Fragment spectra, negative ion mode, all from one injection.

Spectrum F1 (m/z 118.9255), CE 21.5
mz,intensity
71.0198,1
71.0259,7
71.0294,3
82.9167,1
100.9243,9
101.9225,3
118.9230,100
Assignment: Reads as inorganic or metal-containing ion. Eluted at 20.8 min.

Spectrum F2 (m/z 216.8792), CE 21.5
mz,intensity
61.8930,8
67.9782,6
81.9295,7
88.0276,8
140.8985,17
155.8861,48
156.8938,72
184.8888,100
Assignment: Reads as inorganic or metal-containing ion. Eluted at 20.8 min.

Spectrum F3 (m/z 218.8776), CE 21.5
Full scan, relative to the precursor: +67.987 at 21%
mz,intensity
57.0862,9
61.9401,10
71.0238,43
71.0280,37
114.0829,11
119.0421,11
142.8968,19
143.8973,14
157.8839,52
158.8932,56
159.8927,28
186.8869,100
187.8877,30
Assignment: Reads as inorganic or metal-containing ion. Eluted at 20.8 min.

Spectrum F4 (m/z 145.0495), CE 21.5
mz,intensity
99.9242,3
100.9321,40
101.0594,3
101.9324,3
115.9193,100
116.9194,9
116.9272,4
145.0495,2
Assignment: Reads as inorganic or metal-containing ion. The spectrum may be mixed. Eluted at 20.8 min.

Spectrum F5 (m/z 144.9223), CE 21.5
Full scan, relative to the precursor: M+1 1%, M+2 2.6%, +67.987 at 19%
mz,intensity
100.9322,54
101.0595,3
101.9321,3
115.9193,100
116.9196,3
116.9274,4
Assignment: Reads as inorganic or metal-containing ion. Eluted at 20.8 min.

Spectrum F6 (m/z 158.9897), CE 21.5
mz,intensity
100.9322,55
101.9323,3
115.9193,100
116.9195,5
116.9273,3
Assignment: Reads as inorganic or metal-containing ion. The spectrum may be mixed. Eluted at 20.8 min.

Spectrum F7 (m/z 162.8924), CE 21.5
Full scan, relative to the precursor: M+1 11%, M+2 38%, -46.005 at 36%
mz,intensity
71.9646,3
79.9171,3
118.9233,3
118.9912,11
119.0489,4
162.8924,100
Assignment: Reads as inorganic or metal-containing ion. A better scan would help confirm this. Eluted at 20.8 min.

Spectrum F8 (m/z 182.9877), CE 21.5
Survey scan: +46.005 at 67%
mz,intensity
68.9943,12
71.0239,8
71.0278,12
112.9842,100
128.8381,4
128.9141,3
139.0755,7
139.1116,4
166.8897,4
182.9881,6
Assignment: Reads as inorganic or metal-containing ion. Eluted at 20.8 min.

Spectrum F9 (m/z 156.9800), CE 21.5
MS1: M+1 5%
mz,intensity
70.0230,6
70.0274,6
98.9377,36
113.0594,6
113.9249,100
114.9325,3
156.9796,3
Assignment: Reads as inorganic or metal-containing ion. Eluted at 20.8 min.

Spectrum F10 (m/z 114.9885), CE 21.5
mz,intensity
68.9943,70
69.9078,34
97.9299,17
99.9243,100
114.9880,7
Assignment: Reads as inorganic or metal-containing ion. The spectrum may be mixed. Eluted at 20.8 min.

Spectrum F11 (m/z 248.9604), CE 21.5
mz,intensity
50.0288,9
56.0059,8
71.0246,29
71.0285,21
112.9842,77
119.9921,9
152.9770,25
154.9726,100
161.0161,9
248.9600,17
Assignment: Reads as inorganic or metal-containing ion. Eluted at 20.8 min.

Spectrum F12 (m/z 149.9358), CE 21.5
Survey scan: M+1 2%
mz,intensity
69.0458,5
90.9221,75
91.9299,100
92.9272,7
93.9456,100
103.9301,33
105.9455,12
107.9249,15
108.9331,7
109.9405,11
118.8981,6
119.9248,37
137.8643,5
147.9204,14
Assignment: Reads as inorganic or metal-containing ion. Eluted at 20.8 min.

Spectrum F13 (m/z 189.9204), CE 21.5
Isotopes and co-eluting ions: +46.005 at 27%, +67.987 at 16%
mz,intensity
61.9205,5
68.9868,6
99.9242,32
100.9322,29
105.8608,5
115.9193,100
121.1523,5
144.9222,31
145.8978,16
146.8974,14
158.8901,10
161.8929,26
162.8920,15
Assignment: Reads as inorganic or metal-containing ion. Eluted at 20.8 min.

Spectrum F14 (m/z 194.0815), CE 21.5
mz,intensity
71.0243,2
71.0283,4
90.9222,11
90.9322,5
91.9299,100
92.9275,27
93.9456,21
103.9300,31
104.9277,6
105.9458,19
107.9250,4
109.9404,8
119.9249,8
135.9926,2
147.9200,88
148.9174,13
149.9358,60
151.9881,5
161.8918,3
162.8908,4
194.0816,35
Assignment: Reads as inorganic or metal-containing ion. The spectrum may be mixed. Eluted at 20.8 min.

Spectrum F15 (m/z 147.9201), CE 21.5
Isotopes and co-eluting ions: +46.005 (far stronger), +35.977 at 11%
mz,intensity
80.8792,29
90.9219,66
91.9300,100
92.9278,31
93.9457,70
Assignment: Reads as inorganic or metal-containing ion. Eluted at 20.9 min.

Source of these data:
Organism: Solanum lycopersicum
Acquired on: Thermo Q Exactive Plus Orbitrap
Treatment: control (no waterlogging)
Strain: Moneymaker
Extract: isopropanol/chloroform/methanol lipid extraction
Material: roots
Method: C30 reversed phase, negative mode
Sample: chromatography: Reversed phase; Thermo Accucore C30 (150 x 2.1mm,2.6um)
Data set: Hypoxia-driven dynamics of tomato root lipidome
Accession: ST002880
